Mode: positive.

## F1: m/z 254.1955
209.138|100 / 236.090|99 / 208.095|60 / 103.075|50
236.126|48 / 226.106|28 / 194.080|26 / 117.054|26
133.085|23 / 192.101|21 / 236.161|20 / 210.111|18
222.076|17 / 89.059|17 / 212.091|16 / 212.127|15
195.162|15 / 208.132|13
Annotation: Precursor loses C2H7N to 209.138. Best ion formula, uncertain: C11H28NO5+. A better scan would help confirm this. RT = 2.5 min

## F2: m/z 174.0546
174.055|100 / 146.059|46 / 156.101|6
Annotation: Precursor loses CO to 146.059. Tentatively 2-quinolinecarboxylic acid, O=C(O)c1ccc2ccccc2n1 (C10H7NO2, [M+H]+). A better scan would help confirm this. (p = 0.66). RT = 2.6 min.
Chance of each structure for C10H7NO2 [M+H]+: 2-quinolinecarboxylic acid, O=C(O)c1ccc2ccccc2n1, p=0.66 | none of these, p=0.34

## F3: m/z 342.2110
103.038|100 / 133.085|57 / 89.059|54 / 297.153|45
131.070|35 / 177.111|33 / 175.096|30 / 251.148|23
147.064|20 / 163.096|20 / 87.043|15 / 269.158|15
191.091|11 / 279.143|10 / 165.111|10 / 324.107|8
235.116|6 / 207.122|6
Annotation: Precursor loses C2H7N to 297.153, C3H9NO2 to 251.148. Tentatively CCOC(=O)COCCOCCOCCOCCOCCO or a related isomer (C14H28O8, [M+NH4]+). (p = 0.51). RT = 2.6 min.
Chance of each structure for C14H28O8 [M+NH4]+: CCOC(=O)COCCOCCOCCOCCOCCO, p=0.42 | none of these, p=0.58

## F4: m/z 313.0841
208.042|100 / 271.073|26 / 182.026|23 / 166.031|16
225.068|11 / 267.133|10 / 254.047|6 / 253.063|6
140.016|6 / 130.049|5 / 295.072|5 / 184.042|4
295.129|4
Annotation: Precursor loses C2H2O to 271.073. [M+H]+ of C13H16N2O5S, probably Acetaminophen mercapturate, CC(=O)Nc1ccc(O)c(SCC(NC(C)=O)C(=O)O)c1. Class: Carboxylic acids and derivatives. (p = 0.74). RT = 2.7 min.
Chance of each structure for C13H16N2O5S [M+H]+: Acetaminophen mercapturate, CC(=O)Nc1ccc(O)c(SCC(NC(C)=O)C(=O)O)c1, p=0.74 | none of these, p=0.26

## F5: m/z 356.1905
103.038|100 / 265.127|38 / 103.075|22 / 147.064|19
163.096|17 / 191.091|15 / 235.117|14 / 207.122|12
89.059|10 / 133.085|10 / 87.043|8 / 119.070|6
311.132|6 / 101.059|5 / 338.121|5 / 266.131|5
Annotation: Precursor loses C3H9NO2 to 265.127. Likely formula C14H26O9 ([M+NH4]+, ion C14H30NO9+). (p = 0.78). RT = 2.7 min.
Chance of each structure for C14H26O9 [M+NH4]+: CCOC(=O)COCCOCCOCCOCCOCC(=O)O, p=0.21 | none of these, p=0.79

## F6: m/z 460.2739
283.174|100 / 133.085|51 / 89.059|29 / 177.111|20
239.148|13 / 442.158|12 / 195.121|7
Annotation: Best ion formula, uncertain: C19H42NO11+. (p = 0.66). RT = 2.8 min.
Chance of each structure for C19H38O11 [M+NH4]+: O=C(O)CCOCCOCCOCCOCCOCCOCCOCCOCCO, p=0.12 | OCCOCCOCCOCCOCCOCCOC1CC(CO)C(O)C(O)C1O (in silico), p=0.05 | none of these, p=0.83

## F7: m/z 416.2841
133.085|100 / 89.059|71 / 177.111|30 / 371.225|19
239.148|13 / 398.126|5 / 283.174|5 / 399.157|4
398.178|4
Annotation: Precursor loses C2H7N to 371.225. Likely formula C18H38O9 ([M+NH4]+, ion C18H42NO9+). Class: Organooxygen compounds. (p = 0.82). RT = 2.9 min.
Chance of each structure for C18H38O9 [M+NH4]+: 3,6,9,12,15,18,21,24-octaoxahexacosan-1-ol, CCOCCOCCOCCOCCOCCOCCOCCOCCO, p=0.41 | none of these, p=0.59

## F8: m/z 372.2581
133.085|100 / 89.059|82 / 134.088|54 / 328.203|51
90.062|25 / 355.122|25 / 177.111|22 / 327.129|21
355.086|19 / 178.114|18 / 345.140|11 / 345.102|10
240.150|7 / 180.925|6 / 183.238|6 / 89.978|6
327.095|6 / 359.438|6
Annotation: Tentatively CCOCCOCCOCCOCCOCCOCCOCCO (C16H34O8, [M+NH4]+). Some main peaks are unassigned, so the spectrum may be mixed. RT = 3.0 min

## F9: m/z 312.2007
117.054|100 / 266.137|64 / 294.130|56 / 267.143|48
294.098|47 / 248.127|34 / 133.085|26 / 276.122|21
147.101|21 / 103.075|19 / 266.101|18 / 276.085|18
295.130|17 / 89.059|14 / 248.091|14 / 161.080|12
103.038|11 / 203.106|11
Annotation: Precursor loses C2H7N to 267.143. Best ion formula, uncertain: C13H30NO7+. A better scan would help confirm this. RT = 3.0 min

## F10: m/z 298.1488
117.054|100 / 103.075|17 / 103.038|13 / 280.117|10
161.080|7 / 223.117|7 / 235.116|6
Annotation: Tentatively COC(=O)COCCOCCOCCOCC(=O)O (C11H20O8, [M+NH4]+). (p = 0.56). RT = 3.1 min.
Chance of each structure for C11H20O8 [M+NH4]+: COC(=O)COCCOCCOCCOCC(=O)O, p=0.56 | none of these, p=0.44

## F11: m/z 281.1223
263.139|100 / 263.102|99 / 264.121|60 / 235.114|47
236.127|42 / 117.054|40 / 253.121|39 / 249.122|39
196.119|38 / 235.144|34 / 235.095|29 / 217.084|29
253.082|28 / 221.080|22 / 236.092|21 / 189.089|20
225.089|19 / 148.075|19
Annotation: The ion is C11H21O8+. A better scan would help confirm this. RT = 3.1 min

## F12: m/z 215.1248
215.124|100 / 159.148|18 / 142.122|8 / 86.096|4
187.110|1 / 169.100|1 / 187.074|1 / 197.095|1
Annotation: By mass alone: 142.122 C8H16NO+, 86.096 C5H12N+. Commonly read as 86.096 (leucine or isoleucine immonium), though other structures fit. No formula scored well. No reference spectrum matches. RT = 3.1 min

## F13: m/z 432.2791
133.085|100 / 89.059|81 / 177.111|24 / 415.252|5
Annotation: [M+NH4]+ of C18H38O10, probably Nonaethylene glycol, OCCOCCOCCOCCOCCOCCOCCOCCOCCO. (p = 0.88). RT = 3.1 min.
Chance of each structure for C18H38O10 [M+NH4]+: Nonaethylene glycol, OCCOCCOCCOCCOCCOCCOCCOCCOCCO, p=0.88 | none of these, p=0.12

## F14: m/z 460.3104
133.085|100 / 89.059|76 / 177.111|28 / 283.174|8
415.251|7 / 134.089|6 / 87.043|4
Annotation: Tentatively PEG-10EO, CCOCCOCCOCCOCCOCCOCCOCCOCCOCCO (C20H42O10, [M+NH4]+). (p = 0.54). RT = 3.2 min.
Chance of each structure for C20H42O10 [M+NH4]+: PEG-10EO, CCOCCOCCOCCOCCOCCOCCOCCOCCOCCO, p=0.54 | none of these, p=0.46

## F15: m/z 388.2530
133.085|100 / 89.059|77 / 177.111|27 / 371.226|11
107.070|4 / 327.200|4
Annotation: Precursor loses NH3 to 371.226. [M+NH4]+ of C16H34O9, probably Octaethylene glycol, OCCOCCOCCOCCOCCOCCOCCOCCO. (p = 0.90). RT = 3.2 min.
Chance of each structure for C16H34O9 [M+NH4]+: Octaethylene glycol, OCCOCCOCCOCCOCCOCCOCCOCCO, p=0.90 | none of these, p=0.10

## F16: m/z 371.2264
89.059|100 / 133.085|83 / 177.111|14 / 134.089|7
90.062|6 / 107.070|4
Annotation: Tentatively Octaethylene glycol, OCCOCCOCCOCCOCCOCCOCCOCCO (C16H34O9, [M+H]+). (p = 0.57). RT = 3.2 min.
Chance of each structure for C16H34O9 [M+H]+: Octaethylene glycol, OCCOCCOCCOCCOCCOCCOCCOCCO, p=0.57 | none of these, p=0.43

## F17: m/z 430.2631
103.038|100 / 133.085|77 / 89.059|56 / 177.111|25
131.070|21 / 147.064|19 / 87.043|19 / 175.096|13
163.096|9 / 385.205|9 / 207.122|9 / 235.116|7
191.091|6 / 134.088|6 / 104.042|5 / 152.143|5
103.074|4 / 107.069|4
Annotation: Tentatively CCOC(=O)COCCOCCOCCOCCOCCOCCOCCO (C18H36O10, [M+NH4]+). Class: Carboxylic acids and derivatives. (p = 0.68). RT = 3.3 min.
Chance of each structure for C18H36O10 [M+NH4]+: CCOC(=O)COCCOCCOCCOCCOCCOCCOCCO, p=0.68 | COC(=O)CCOCCOCCOCCOCCOCCOCCOCCO, p=0.05 | none of these, p=0.27

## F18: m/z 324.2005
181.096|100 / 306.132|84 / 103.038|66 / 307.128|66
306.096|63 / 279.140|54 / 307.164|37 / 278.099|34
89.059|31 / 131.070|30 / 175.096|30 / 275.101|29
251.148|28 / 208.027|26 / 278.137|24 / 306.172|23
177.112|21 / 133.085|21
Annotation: By mass alone: 133.085 C6H13O3+, 131.070 C6H11O3+, 103.038 C4H7O3+, 89.059 C4H9O2+. Commonly read as 133.085 (polyethylene glycol unit), 89.059 (polyethylene glycol unit), though other structures fit. No formula scored well. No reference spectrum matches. RT = 3.3 min

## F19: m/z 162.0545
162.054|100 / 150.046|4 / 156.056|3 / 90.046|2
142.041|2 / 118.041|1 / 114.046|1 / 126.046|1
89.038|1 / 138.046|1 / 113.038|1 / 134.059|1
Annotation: Precursor loses CO to 134.059. The ion is C9H8NO2+. RT = 3.4 min

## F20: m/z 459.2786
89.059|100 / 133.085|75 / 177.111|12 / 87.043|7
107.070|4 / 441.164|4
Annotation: [M+H]+ of C20H42O11, probably decaethylene glycol, OCCOCCOCCOCCOCCOCCOCCOCCOCCOCCO. (p = 0.71). RT = 3.4 min.
Chance of each structure for C20H42O11 [M+H]+: decaethylene glycol, OCCOCCOCCOCCOCCOCCOCCOCCOCCOCCO, p=0.71 | none of these, p=0.29

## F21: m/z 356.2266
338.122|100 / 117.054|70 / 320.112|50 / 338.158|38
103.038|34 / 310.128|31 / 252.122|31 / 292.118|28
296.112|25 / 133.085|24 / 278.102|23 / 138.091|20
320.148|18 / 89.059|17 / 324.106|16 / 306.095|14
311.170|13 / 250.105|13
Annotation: The ion is C15H34NO8+. A better scan would help confirm this. RT = 3.4 min

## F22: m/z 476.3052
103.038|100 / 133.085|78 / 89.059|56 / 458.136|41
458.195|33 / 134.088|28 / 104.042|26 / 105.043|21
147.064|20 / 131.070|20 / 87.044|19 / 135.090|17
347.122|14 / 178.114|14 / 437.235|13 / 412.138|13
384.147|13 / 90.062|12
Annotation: [M+NH4]+ of C20H42O11, probably decaethylene glycol, OCCOCCOCCOCCOCCOCCOCCOCCOCCOCCO. (p = 0.83). RT = 3.5 min.
Chance of each structure for C20H42O11 [M+NH4]+: decaethylene glycol, OCCOCCOCCOCCOCCOCCOCCOCCOCCOCCO, p=0.83 | none of these, p=0.17

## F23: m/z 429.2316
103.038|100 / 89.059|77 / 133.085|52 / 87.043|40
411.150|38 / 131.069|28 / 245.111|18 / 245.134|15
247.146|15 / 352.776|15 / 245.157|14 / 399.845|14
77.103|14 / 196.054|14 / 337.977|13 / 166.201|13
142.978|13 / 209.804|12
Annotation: Best ion formula, uncertain: C18H37O11+. (p = 0.79). RT = 3.5 min

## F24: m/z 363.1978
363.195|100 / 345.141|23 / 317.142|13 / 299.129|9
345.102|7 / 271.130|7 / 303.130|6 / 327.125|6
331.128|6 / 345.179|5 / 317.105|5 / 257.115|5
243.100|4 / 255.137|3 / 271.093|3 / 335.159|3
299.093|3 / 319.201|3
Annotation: Likely calcium adduct ion: CaC15H35N2O3S+. (p = 0.51). RT = 3.6 min

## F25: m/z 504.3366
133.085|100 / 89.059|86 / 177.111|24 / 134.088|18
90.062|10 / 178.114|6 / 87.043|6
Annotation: Tentatively CCOCCOCCOCCOCCOCCOCCOCCOCCOCCOCCO (C22H46O11, [M+NH4]+). Class: Organooxygen compounds. (p = 0.63). RT = 3.6 min.
Chance of each structure for C22H46O11 [M+NH4]+: CCOCCOCCOCCOCCOCCOCCOCCOCCOCCOCCO, p=0.63 | OCCOCCOCCOCCOCCCCOCCOCCOCCOCCOCCO, p=0.03 | none of these, p=0.34

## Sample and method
Source given for the study: environmental samples
Mass spectrometer: LTQ Orbitrap Elite
Sample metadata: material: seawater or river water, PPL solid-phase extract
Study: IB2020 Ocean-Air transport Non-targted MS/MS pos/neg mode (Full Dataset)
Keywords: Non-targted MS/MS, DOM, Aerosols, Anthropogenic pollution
